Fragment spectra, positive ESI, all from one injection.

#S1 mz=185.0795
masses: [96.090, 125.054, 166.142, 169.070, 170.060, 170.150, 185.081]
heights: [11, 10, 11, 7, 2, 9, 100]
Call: Composition C9H13O4+; not identified further. A better scan would help confirm this. It comes off at 2.3 min.

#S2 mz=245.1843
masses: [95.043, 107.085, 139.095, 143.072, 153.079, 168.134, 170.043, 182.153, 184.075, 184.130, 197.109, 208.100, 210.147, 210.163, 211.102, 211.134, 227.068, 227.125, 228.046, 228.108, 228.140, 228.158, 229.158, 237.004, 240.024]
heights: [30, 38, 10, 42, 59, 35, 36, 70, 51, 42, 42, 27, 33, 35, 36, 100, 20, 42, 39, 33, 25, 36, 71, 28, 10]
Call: Neutral losses: NH3 to 228.158, H2O + NH3 to 210.147. It comes off at 2.3 min.

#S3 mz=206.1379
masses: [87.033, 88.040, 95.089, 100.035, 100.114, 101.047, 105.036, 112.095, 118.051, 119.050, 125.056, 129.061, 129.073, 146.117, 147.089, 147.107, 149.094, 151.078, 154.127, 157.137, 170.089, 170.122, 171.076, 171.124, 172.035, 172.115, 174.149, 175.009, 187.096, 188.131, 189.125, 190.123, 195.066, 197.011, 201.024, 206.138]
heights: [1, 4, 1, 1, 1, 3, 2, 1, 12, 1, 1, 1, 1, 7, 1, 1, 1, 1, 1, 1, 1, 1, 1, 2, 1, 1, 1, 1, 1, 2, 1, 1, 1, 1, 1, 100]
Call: Ion formula probably C9H20NO4+. (p = 0.66). It comes off at 2.3 min.
Peak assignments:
- 88.040: C3H6NO2+ (loss of C6H14O2)
- 100.114: C6H14N+ (loss of C3H6O4)
- 118.051: C4H8NO3+ (loss of C5H12O)
- 146.117: C7H16NO2+ (loss of C2H4O2)
- 206.138: C9H20NO4+ precursor

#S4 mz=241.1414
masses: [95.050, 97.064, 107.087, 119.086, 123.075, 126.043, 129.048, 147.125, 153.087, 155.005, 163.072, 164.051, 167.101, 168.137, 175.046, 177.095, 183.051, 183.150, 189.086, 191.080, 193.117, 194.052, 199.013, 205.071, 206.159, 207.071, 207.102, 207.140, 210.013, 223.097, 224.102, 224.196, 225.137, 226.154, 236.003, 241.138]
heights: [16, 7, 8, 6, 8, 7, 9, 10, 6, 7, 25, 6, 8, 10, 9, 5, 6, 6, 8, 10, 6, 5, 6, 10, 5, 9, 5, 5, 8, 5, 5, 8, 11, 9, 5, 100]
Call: Low-mass fragments fit 147.125 C5H15N4O+, 119.086 C9H11+. It comes off at 2.3 min.

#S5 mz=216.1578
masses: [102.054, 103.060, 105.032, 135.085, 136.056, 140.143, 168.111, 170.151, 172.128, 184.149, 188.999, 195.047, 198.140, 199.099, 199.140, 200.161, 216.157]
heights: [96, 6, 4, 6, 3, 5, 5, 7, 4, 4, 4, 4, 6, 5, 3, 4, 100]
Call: Likely formula C11H21NO3 ([M+H]+, ion C11H22NO3+). A better scan would help confirm this. (p = 0.78). It comes off at 2.4 min.
Peak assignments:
- 102.054: C4H8NO2+ (loss of C7H14O)
- 105.032: C7H5O+ (loss of C4H17NO2)
- 140.143: C9H18N+ (loss of C2H4O3)
- 216.157: C11H22NO3+ precursor

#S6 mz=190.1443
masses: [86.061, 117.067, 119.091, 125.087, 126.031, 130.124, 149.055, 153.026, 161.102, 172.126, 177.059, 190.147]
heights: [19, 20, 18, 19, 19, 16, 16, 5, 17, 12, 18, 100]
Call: Neutral losses: C2H4O2 to 130.124. Low-mass fragments fit 86.061 C4H8NO+. It comes off at 2.4 min.

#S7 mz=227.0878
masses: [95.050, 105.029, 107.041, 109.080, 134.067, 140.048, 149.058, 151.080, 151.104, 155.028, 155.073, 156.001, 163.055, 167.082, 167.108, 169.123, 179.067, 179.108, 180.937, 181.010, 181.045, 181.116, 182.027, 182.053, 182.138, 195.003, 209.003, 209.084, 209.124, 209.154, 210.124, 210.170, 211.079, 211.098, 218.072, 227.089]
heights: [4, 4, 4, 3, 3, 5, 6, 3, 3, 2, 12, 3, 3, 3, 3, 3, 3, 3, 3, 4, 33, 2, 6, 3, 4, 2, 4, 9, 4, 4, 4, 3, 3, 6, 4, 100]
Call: Ion formula probably C9H16NaO5+. This ion alone may not settle the call. It comes off at 2.4 min.

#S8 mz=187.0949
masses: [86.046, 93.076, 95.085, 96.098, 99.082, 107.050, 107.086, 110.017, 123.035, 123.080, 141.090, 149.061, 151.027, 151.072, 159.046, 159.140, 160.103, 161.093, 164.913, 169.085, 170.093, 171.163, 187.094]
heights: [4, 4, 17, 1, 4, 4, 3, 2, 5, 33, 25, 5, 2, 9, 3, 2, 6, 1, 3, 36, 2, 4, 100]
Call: Neutral losses: H2O to 169.085, CH2O2 to 141.090, CH2O2 + H2O to 123.080. Formula candidates: C9H15O4+, score 0.93. The first would be C9H14O4 as [M+H]+. Assuming C9H15O4+: main product ions: 169.085 C9H13O3+, 141.090 C8H13O2+, 123.080 C8H11O+, 107.086 C8H11+, 107.050 C7H7O+, 99.082 C6H11O+, 95.085 C7H11+. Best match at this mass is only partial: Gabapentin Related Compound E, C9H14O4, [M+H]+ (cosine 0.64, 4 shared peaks). It comes off at 2.4 min.

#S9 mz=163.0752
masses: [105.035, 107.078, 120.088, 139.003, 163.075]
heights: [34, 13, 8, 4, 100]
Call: Ion formula probably C10H11O2+. (p = 0.68). It comes off at 2.4 min.
Peak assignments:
- 105.035: C7H5O+ (loss of C3H6O)
- 163.075: C10H11O2+ precursor
Ranked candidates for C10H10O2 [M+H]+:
- Benzoylacetone, CC(=O)CC(=O)c1ccccc1, p=0.25
- Allyl benzoate, C=CCOC(=O)c1ccccc1, p=0.08
- [6-(2-methoxyethenyl)cyclohexa-2,4-dien-1-ylidene]methanone, COC=CC1C=CC=CC1=C=O, p=0.06
- none of these, p=0.61

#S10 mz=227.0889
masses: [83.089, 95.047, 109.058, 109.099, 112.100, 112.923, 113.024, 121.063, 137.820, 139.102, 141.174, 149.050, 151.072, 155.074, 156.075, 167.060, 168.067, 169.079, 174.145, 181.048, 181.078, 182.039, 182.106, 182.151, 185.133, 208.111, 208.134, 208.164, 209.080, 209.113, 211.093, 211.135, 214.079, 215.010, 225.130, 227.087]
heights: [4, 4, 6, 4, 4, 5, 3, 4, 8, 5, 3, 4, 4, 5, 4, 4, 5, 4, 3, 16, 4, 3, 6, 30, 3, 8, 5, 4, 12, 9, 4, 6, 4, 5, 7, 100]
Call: Neutral losses: H2O to 209.080, C2H6O to 181.048, C5H8O4 to 95.047. It comes off at 2.4 min.

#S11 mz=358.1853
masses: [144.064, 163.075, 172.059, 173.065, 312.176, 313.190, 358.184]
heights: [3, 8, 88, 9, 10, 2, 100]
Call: Ion formula probably C17H28NO7+. (p = 0.79). It comes off at 2.5 min.
Peak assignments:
- 163.075: C10H11O2+ (loss of C7H17NO5)
- 172.059: C7H10NO4+ (loss of C10H18O3)
- 358.184: C17H28NO7+ precursor

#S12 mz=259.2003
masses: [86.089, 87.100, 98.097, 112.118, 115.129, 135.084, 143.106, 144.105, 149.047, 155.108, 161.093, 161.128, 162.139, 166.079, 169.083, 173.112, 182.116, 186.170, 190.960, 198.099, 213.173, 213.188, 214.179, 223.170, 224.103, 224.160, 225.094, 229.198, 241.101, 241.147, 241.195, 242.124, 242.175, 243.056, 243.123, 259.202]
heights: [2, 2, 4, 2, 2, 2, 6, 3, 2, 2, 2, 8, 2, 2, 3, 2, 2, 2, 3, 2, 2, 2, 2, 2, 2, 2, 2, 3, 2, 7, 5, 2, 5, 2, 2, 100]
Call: Ion formula probably C13H27N2O3+. It comes off at 2.5 min.

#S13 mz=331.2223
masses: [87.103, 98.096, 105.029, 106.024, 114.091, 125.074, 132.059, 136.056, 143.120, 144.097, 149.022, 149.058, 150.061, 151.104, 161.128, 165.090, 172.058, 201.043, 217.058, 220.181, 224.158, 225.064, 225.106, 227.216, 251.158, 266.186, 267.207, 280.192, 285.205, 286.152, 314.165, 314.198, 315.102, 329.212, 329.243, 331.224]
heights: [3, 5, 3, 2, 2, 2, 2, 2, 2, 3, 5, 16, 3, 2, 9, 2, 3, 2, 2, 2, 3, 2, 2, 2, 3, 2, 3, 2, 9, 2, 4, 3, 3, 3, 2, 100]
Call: Neutral losses: NH3 to 314.198, CH2O2 + H2O to 267.207. Low-mass fragments fit 143.120 C7H15N2O+, 98.096 C6H12N+. It comes off at 2.5 min.

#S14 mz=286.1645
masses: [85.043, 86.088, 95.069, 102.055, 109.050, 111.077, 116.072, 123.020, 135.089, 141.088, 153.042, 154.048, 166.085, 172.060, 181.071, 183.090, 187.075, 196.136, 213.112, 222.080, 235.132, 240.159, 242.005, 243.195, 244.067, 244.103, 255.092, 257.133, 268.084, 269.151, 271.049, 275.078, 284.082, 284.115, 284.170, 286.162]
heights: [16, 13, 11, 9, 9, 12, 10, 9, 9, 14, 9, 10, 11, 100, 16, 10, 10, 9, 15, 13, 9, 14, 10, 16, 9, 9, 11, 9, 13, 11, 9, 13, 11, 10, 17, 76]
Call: Composition C14H24NO5+; not identified further. A better scan would help confirm this. It comes off at 2.5 min.

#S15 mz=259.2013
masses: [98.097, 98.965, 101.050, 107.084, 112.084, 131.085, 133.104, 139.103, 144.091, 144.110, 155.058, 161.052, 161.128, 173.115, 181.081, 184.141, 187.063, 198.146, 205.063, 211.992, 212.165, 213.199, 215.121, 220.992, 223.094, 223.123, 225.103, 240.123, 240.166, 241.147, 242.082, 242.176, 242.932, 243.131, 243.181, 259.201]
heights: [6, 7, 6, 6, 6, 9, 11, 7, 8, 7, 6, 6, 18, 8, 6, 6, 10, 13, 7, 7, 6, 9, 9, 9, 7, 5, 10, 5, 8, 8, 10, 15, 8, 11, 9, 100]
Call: Ion formula probably C13H27N2O3+. It comes off at 2.5 min.

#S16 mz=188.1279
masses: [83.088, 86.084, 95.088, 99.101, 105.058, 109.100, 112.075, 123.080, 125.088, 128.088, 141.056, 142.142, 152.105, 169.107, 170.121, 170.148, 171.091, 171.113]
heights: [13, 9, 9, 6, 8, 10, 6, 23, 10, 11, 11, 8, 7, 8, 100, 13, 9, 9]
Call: Ion formula probably C9H18NO3+. It comes off at 2.6 min.

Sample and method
Species: Homo sapiens
Acquired on: maXis
Extract: 80% methanol
Clinical group: deceased
Treatment: decomposition of donor body outdoors
Material: skin swab
Method: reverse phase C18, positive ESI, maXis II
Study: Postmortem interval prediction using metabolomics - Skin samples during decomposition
